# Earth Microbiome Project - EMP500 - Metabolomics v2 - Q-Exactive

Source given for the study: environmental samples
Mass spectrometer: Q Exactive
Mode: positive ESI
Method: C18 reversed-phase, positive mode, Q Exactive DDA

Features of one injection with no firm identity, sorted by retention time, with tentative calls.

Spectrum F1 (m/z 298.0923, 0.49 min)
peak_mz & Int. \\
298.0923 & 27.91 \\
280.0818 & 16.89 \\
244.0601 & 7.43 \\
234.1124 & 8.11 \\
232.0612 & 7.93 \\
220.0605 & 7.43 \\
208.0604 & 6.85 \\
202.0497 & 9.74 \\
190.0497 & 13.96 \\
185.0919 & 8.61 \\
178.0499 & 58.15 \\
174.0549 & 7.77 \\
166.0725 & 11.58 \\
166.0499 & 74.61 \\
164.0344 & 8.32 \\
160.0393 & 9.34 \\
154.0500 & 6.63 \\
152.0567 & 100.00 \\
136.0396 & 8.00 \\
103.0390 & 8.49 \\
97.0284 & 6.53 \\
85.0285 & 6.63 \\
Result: Tentative composition C13H16NO7+.
Peak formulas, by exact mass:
298.0923 precursor
280.0818 C13H14NO6+ loss of H2O
244.0601 C13H10NO4+ loss of 3 H2O
232.0612 C12H10NO4+ loss of CH6O3
220.0605 C11H10NO4+ loss of C2H6O3
208.0604 C10H10NO4+ loss of C3H6O3
202.0497 C11H8NO3+ loss of C2H8O4
190.0497 C10H8NO3+
178.0499 C9H8NO3+
174.0549 C10H8NO2+
166.0499 C8H8NO3+
164.0344 C8H6NO3+
160.0393 C9H6NO2+
154.0500 C7H8NO3+
136.0396 C7H6NO2+
103.0390 C4H7O3+
97.0284 C5H5O2+
85.0285 C4H5O2+

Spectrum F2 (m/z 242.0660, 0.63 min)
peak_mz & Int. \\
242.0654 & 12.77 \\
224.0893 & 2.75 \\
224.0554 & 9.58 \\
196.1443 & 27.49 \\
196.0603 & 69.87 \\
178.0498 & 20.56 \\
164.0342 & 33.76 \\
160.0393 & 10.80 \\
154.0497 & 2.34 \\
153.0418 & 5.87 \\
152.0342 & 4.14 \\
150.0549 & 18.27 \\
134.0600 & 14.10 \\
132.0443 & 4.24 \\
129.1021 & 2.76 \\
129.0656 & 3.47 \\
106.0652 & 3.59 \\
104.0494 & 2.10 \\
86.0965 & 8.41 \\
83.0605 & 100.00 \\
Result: C10H12NO6+; most likely C10H11NO6 as [M+H]+. No structure assigned.
Peak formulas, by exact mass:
242.0654 precursor
224.0554 C10H10NO5+ loss of H2O
196.0603 C9H10NO4+ loss of CH2O2
178.0498 C9H8NO3+ loss of CH2O2 + H2O
164.0342 C8H6NO3+ loss of C2H6O3
160.0393 C9H6NO2+ loss of CH6O4
152.0342 C7H6NO3+ loss of C3H6O3
150.0549 C8H8NO2+ loss of C2H4O4
134.0600 C8H8NO+
132.0443 C8H6NO+
Chance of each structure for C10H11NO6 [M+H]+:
O=C(O)c1ccc(O)c(NC(CO)C(=O)O)c1 (in silico) 0.15
none of these 0.85

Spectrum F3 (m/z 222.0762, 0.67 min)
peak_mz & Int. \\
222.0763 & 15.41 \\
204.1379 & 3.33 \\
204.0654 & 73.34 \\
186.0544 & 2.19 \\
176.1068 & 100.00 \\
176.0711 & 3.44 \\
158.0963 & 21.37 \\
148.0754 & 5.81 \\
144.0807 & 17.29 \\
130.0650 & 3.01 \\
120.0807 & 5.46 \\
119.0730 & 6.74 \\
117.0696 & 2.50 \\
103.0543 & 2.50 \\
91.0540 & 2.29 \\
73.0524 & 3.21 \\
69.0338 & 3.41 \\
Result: Tentative composition C11H12NO4+.

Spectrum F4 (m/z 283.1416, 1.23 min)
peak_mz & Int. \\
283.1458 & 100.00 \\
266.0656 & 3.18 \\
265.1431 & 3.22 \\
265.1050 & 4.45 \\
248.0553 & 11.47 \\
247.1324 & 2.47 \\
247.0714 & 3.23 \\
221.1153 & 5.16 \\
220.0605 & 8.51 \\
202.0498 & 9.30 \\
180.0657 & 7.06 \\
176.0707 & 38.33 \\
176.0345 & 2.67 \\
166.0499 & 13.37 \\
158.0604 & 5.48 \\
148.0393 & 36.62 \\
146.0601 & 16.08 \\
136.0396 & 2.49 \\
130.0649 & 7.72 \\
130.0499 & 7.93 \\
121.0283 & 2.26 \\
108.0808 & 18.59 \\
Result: Low-mass fragments fit 130.0649 C9H8N+, 130.0499 C5H8NO3+, 108.0808 C7H10N+. Often a marker: 130.0649 (indole methylene); isomers are possible.

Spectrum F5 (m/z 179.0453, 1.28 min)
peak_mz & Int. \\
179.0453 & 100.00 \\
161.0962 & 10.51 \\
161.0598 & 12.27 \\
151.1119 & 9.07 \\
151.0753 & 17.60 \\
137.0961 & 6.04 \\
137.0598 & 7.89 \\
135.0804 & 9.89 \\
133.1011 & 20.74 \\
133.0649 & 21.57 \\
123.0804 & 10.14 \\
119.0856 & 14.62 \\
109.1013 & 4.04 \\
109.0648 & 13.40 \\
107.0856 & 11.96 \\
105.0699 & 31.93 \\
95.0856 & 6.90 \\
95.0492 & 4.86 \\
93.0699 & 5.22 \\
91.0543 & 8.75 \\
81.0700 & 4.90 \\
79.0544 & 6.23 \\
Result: Low-mass fragments fit 95.0856 C7H11+, 95.0492 C6H7O+, 91.0543 C7H7+, 81.0700 C6H9+, 79.0544 C6H7+. Often a marker: 91.0543 (benzyl or tropylium); isomers are possible.

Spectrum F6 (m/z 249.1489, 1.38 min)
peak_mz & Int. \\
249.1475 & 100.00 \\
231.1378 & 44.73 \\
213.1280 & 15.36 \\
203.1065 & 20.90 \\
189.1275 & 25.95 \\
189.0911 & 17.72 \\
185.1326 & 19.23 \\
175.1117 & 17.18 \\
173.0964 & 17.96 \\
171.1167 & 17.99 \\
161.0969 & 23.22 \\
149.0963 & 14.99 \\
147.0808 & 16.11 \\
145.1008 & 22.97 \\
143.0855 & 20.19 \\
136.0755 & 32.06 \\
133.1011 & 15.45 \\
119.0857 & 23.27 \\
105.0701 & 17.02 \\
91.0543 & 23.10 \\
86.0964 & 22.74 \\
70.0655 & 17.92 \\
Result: Mass differences fit H2O to 231.1378, C2H6O to 203.1065, C2H4O2 to 189.1275, CH2O2 + H2O to 185.1326. Low-mass fragments fit 171.1167 C13H15+, 149.0963 C10H13O+, 143.0855 C11H11+, 119.0857 C9H11+, 105.0701 C8H9+, 91.0543 C7H7+, 86.0964 C5H12N+, 70.0655 C4H8N+. Often a marker: 91.0543 (benzyl or tropylium), 86.0964 (leucine or isoleucine immonium), 70.0655 (proline immonium); isomers are possible.

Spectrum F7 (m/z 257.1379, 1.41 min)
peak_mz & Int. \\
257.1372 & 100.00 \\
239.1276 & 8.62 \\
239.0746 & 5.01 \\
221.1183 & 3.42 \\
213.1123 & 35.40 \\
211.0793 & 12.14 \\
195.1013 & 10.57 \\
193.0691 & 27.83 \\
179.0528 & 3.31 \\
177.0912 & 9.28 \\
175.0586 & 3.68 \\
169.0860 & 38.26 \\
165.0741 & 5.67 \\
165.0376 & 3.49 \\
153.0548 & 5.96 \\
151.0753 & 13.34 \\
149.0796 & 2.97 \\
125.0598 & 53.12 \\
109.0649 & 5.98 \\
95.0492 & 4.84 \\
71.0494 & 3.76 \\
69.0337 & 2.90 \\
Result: Tentative composition C13H21O5+. Another ion of the same compound would help confirm this.
Peak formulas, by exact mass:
257.1372 precursor
239.1276 C13H19O4+ loss of H2O
213.1123 C11H17O4+ loss of C2H4O
195.1013 C11H15O3+ loss of C2H6O2
177.0912 C11H13O2+ loss of C2H8O3
169.0860 C9H13O3+ loss of C4H8O2
153.0548 C8H9O3+
151.0753 C9H11O2+
125.0598 C7H9O2+
109.0649 C7H9O+
95.0492 C6H7O+
71.0494 C4H7O+
69.0337 C4H5O+

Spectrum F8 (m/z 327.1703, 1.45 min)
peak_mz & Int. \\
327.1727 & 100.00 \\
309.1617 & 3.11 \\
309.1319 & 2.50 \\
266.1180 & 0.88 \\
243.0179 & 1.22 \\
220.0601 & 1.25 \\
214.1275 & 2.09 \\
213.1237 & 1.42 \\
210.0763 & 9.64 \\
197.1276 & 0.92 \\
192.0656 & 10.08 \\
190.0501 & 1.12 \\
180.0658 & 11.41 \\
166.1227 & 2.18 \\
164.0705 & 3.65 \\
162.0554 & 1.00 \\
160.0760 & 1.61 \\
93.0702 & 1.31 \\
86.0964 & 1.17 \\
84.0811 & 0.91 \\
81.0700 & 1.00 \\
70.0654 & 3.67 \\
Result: Low-mass fragments fit 166.1227 C10H16NO+, 93.0702 C7H9+, 86.0964 C5H12N+, 84.0811 C5H10N+, 81.0700 C6H9+, 70.0654 C4H8N+. Often a marker: 70.0654 (proline immonium); isomers are possible.

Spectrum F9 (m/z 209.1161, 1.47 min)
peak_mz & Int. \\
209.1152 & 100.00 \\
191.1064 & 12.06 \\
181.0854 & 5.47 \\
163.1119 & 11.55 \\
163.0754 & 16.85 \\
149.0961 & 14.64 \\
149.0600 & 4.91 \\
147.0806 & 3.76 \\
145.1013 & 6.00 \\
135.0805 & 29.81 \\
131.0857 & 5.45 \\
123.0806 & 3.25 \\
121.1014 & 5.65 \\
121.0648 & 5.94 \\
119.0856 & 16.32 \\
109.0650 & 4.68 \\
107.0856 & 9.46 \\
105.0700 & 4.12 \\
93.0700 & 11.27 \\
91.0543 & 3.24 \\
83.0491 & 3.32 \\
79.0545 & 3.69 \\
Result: Mass differences fit H2O to 191.1064, C2H4 to 181.0854. Low-mass fragments fit 163.1119 C11H15O+, 149.0961 C10H13O+, 135.0805 C9H11O+, 123.0806 C8H11O+, 121.0648 C8H9O+, 119.0856 C9H11+, 109.0650 C7H9O+, 107.0856 C8H11+, 105.0700 C8H9+, 93.0700 C7H9+, 91.0543 C7H7+, 83.0491 C5H7O+, 79.0545 C6H7+.

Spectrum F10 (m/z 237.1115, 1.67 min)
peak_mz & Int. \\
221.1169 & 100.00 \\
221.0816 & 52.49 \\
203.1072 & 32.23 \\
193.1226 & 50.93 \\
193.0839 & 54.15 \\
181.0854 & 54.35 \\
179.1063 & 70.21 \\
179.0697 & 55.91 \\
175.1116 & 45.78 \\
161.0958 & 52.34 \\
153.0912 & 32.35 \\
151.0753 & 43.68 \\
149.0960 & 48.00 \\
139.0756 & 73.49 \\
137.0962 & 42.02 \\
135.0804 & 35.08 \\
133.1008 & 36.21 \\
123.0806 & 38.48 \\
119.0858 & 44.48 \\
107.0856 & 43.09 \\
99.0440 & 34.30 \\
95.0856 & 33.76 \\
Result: Ion formula C13H17O4+; adduct and structure open.
Peak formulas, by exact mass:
221.0816 C12H13O4+ loss of CH4
193.1226 C12H17O2+ loss of CO2
181.0854 C10H13O3+ loss of C3H4O
179.1063 C11H15O2+ loss of C2H2O2
179.0697 C10H11O3+ loss of C3H6O
175.1116 C12H15O+ loss of CH2O3
161.0958 C11H13O+ loss of C2H4O3
153.0912 C9H13O2+ loss of C4H4O2
151.0753 C9H11O2+ loss of C4H6O2
149.0960 C10H13O+ loss of C3H4O3
139.0756 C8H11O2+ loss of C5H6O2
137.0962 C9H13O+
135.0804 C9H11O+
123.0806 C8H11O+
119.0858 C9H11+
107.0856 C8H11+
99.0440 C5H7O2+
95.0856 C7H11+

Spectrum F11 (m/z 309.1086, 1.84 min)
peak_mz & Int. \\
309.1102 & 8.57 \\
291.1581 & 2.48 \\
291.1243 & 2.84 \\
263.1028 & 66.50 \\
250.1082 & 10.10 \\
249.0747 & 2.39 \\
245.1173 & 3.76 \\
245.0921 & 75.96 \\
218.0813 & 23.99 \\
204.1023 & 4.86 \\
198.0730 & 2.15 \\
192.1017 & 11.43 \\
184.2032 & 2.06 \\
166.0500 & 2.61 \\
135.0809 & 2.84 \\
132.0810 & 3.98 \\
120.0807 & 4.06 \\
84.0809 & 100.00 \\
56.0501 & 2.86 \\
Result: Tentative composition C14H17N2O6+.
Peak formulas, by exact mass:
309.1102 precursor
263.1028 C13H15N2O4+ loss of CH2O2
250.1082 C13H16NO4+ loss of CHNO2
245.0921 C13H13N2O3+ loss of CH2O2 + H2O
218.0813 C12H12NO3+ loss of C2H5NO3
204.1023 C12H14NO2+
192.1017 C11H14NO2+
120.0807 C8H10N+
84.0809 C5H10N+
Chance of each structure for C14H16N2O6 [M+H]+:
Indicaxanthin, O=C([O-])C1=CC(=CC=[N+]2CCCC2C(=O)O)CC(C(=O)O)N1 0.47
none of these 0.53

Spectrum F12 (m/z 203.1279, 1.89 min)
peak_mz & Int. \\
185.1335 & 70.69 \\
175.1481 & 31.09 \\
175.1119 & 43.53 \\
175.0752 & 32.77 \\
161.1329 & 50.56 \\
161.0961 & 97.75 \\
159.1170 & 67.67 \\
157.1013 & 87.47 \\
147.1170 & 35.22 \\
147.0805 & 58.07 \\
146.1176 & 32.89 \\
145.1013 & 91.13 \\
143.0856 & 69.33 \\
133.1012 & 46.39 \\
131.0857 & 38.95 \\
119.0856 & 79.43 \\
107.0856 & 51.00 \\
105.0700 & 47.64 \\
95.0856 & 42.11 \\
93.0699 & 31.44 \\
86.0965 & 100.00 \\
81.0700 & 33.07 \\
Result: Low-mass fragments fit 146.1176 C7H16NO2+, 95.0856 C7H11+, 86.0965 C5H12N+, 81.0700 C6H9+. Often a marker: 86.0965 (leucine or isoleucine immonium); isomers are possible.

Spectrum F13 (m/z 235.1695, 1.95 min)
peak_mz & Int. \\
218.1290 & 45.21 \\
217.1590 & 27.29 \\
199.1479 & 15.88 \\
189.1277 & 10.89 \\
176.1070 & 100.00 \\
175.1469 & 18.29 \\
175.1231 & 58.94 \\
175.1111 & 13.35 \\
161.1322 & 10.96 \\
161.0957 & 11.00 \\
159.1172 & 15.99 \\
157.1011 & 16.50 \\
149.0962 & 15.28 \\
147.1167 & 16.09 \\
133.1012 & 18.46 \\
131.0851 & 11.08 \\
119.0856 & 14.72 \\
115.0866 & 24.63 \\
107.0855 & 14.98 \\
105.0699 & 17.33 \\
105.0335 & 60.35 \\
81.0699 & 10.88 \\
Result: C15H23O2+; most likely C15H22O2 as [M+H]+. No structure assigned.
Peak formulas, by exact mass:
217.1590 C15H21O+ loss of H2O
199.1479 C15H19+ loss of 2 H2O
189.1277 C13H17O+ loss of C2H6O
175.1111 C12H15O+ loss of C3H8O
161.0957 C11H13O+ loss of C4H10O
157.1011 C12H13+ loss of C3H10O2
149.0962 C10H13O+ loss of C5H10O
119.0856 C9H11+
107.0855 C8H11+
105.0699 C8H9+
105.0335 C7H5O+
81.0699 C6H9+

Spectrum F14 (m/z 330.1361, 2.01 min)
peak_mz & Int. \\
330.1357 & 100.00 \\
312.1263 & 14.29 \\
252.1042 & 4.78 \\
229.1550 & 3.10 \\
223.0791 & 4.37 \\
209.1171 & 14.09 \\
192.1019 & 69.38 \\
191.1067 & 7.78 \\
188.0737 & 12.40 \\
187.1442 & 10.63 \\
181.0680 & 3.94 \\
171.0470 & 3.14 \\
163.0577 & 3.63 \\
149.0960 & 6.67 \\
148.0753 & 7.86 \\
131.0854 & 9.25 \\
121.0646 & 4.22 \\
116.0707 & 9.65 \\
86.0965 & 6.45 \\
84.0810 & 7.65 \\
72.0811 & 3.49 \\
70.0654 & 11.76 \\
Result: Mass differences fit H2O to 312.1263. Low-mass fragments fit 149.0960 C10H13O+, 148.0753 C9H10NO+, 121.0646 C8H9O+, 116.0707 C5H10NO2+, 86.0965 C5H12N+, 84.0810 C5H10N+, 72.0811 C4H10N+, 70.0654 C4H8N+. Often a marker: 70.0654 (proline immonium); isomers are possible. Ranked ion formulas (unconfirmed): C15H24NO5S+ (91% of fragment height).

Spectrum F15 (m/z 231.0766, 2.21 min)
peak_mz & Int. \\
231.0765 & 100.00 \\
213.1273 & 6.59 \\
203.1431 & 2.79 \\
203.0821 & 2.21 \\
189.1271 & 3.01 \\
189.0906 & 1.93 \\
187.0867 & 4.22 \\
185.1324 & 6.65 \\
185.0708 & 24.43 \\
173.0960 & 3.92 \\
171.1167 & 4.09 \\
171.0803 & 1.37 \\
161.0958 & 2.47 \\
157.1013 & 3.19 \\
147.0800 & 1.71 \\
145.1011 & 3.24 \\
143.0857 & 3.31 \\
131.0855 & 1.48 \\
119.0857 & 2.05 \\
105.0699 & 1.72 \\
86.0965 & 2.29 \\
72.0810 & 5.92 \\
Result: Tentative composition C12H11N2O3+. Another ion of the same compound would help confirm this.
